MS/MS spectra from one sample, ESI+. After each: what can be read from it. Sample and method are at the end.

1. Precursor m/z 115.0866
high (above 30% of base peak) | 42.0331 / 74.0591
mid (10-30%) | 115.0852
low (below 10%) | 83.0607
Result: Ion formula probably C5H11N2O+. A better scan would help confirm this. Confidence 0.59. RT = 794 s.
Assigned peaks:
115.0852: C5H11N2O+ (precursor)
83.0607: C4H7N2+
74.0591: C3H8NO+
42.0331: C2H4N+

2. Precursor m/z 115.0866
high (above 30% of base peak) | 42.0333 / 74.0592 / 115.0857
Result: Ion formula probably C5H11N2O+. A better scan would help confirm this. Confidence 0.72. RT = 704 s.
Assigned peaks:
115.0857: C5H11N2O+ (precursor)
74.0592: C3H8NO+
42.0333: C2H4N+

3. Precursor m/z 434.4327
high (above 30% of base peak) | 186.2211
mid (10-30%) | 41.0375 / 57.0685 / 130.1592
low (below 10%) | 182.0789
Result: Small ions: 130.1592 C8H20N+, 57.0685 C4H9+, 41.0375 C3H5+. RT = 714 s

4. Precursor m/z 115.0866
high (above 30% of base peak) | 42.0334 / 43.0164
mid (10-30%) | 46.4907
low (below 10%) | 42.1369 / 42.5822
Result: Ion formula probably C5H11N2O+. A better scan would help confirm this. Confidence 0.72. RT = 783 s.
Assigned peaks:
43.0164: C2H3O+
42.0334: C2H4N+

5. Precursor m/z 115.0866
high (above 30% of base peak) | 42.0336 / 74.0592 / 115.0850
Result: Ion formula probably C5H11N2O+. A better scan would help confirm this. Confidence 0.57. RT = 697 s.
Assigned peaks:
115.0850: C5H11N2O+ (precursor)
74.0592: C3H8NO+
42.0336: C2H4N+

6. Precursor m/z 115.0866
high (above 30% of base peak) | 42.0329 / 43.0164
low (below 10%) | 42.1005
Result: Ion formula probably C5H11N2O+. A better scan would help confirm this. Confidence 0.69. RT = 707 s.
Assigned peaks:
43.0164: C2H3O+
42.0329: C2H4N+

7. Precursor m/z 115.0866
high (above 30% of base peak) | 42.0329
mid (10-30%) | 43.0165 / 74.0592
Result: Ion formula probably C5H11N2O+. Confidence 0.59. RT = 718 s.
Assigned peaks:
74.0592: C3H8NO+
43.0165: C2H3O+
42.0329: C2H4N+

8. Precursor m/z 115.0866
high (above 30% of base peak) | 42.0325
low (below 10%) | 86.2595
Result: Ion formula probably C5H11N2O+. A better scan would help confirm this. Confidence 0.71. RT = 702 s.
Assigned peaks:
42.0325: C2H4N+

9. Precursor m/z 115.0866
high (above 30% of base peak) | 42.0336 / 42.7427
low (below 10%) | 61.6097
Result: Ion formula probably C5H11N2O+. A better scan would help confirm this. Confidence 0.71. RT = 697 s.
Assigned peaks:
42.0336: C2H4N+

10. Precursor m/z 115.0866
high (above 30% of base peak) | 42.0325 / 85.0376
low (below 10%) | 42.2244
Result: C5H11N2O+; most likely C5H10N2O as [M+H]+. No structure assigned. A better scan would help confirm this. Confidence 0.76. RT = 748 s.
Assigned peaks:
42.0325: C2H4N+

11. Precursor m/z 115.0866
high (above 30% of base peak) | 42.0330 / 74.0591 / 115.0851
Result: Ion formula probably C5H11N2O+. A better scan would help confirm this. Confidence 0.90. RT = 743 s.
Assigned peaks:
115.0851: C5H11N2O+ (precursor)
74.0591: C3H8NO+
42.0330: C2H4N+

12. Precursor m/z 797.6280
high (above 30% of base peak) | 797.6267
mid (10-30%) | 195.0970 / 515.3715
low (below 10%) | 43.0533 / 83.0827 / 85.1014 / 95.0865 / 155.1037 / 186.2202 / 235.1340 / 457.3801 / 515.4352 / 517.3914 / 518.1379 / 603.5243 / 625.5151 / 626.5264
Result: Ion formula probably C48H86NaO7+. RT = 790 s.
Assigned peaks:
797.6267: C48H86NaO7+ (precursor)
155.1037: C7H16NaO2+
85.1014: C6H13+
43.0533: C3H7+

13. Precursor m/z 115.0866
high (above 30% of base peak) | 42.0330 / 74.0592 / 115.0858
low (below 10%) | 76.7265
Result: Ion formula probably C5H11N2O+. A better scan would help confirm this. Confidence 0.60. RT = 792 s.
Assigned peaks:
115.0858: C5H11N2O+ (precursor)
74.0592: C3H8NO+
42.0330: C2H4N+

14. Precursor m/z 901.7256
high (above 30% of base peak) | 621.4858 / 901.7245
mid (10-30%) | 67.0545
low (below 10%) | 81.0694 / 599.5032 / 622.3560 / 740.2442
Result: Ion formula probably C57H98NaO6+. RT = 736 s.
Assigned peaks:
901.7245: C57H98NaO6+ (precursor)
81.0694: C6H9+
67.0545: C5H7+

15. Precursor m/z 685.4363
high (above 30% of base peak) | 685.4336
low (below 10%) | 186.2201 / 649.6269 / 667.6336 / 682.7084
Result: The ion is C42H63NaO4P+. Another ion of the same compound would help confirm this. RT = 691 s

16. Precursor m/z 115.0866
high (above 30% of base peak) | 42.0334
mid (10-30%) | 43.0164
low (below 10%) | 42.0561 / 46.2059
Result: Ion formula probably C5H11N2O+. A better scan would help confirm this. Confidence 0.73. RT = 731 s.
Assigned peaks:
42.0334: C2H4N+

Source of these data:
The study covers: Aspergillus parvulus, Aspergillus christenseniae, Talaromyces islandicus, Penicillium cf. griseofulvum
MS platform: 6545 Q-TOF LC/MS
Study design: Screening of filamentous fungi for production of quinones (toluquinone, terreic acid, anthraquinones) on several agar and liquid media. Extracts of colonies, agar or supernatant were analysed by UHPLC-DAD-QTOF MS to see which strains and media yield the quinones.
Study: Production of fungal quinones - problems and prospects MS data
